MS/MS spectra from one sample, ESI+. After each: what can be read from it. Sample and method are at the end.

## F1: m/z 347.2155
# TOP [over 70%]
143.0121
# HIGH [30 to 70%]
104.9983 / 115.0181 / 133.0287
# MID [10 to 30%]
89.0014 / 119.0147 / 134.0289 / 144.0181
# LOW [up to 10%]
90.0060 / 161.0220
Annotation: Not annotated. tR 11.5 min.

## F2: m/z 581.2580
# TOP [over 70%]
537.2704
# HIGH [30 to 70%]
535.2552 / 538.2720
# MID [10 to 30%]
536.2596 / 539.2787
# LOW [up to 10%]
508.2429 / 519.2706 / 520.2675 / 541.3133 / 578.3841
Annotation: Mass differences fit CO2 to 537.2704, CH2O2 to 535.2552. tR 11.8 min.

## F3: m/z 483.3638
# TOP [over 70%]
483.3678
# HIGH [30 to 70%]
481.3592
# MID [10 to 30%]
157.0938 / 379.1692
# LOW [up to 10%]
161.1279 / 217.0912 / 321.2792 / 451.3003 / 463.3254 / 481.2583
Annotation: Not annotated. tR 11.9 min.

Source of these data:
The study covers: Homo sapiens, Rattus norvegicus
MS platform: maXis
Preparation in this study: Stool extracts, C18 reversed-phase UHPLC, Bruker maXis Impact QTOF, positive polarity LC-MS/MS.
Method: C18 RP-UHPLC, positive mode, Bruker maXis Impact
Material: stool
Title: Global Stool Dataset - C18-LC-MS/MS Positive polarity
